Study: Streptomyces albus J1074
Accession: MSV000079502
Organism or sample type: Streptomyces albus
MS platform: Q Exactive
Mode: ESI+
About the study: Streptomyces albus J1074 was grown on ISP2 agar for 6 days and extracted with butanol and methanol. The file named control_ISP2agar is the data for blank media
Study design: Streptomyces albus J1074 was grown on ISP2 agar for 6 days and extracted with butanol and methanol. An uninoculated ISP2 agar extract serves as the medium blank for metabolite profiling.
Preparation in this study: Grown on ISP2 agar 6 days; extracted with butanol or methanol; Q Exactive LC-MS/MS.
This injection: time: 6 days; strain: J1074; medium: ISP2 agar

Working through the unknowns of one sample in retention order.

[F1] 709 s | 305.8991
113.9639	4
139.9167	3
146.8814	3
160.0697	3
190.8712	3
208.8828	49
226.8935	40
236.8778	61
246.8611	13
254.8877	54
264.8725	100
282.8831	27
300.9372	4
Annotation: Reads as inorganic or metal-containing ion.

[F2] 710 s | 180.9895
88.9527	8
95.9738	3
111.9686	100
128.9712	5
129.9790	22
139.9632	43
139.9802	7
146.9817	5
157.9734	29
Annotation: Reads as inorganic or metal-containing ion.

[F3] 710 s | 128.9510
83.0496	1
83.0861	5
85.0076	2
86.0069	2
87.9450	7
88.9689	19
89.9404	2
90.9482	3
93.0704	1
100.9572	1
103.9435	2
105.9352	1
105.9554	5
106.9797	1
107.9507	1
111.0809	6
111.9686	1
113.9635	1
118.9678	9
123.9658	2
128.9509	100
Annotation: Reads as inorganic or metal-containing ion.

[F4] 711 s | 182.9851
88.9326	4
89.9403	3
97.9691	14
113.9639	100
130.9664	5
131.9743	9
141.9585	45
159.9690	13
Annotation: Reads as inorganic or metal-containing ion.

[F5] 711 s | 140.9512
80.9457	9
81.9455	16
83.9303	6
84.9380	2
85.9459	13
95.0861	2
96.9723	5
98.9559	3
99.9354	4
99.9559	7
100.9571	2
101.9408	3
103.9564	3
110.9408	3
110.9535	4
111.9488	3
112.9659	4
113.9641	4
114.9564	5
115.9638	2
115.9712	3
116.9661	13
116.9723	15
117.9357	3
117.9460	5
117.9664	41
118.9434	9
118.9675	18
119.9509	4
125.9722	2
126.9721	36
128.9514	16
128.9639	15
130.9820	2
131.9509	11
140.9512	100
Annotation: Reads as inorganic or metal-containing ion.

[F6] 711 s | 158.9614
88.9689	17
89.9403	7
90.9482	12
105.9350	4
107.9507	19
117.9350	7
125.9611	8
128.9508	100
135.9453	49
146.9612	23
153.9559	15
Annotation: Reads as inorganic or metal-containing ion.

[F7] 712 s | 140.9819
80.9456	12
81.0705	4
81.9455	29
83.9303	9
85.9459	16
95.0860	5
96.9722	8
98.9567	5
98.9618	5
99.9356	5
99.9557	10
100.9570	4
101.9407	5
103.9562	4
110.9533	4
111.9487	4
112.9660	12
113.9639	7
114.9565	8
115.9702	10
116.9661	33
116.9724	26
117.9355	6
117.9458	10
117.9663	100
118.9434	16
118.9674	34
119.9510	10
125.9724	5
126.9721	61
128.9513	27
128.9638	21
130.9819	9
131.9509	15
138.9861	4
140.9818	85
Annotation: Reads as inorganic or metal-containing ion.

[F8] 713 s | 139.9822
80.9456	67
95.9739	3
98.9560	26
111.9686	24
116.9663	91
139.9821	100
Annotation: Reads as inorganic or metal-containing ion.

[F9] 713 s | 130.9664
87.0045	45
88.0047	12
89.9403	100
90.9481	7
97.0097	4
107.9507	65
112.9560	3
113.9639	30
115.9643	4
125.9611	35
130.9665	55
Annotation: Reads as inorganic or metal-containing ion.

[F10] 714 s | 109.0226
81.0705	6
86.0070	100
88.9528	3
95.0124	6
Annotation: Formula: undetermined. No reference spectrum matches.

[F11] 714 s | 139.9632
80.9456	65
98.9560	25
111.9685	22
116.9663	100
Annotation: Reads as inorganic or metal-containing ion.

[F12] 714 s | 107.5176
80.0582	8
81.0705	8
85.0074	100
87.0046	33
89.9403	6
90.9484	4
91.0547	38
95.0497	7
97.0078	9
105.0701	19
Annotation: Formula: undetermined. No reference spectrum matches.

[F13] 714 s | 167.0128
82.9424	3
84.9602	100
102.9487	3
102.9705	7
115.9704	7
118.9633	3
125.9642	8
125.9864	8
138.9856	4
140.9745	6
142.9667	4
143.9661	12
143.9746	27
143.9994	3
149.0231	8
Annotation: Reads as inorganic or metal-containing ion. This scan alone may not settle the call.

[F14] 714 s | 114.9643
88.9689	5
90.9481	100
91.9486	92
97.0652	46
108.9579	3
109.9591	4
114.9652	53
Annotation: Reads as inorganic or metal-containing ion.

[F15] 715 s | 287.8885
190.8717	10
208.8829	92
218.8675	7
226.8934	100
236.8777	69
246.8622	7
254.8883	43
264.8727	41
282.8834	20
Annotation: Reads as inorganic or metal-containing ion.
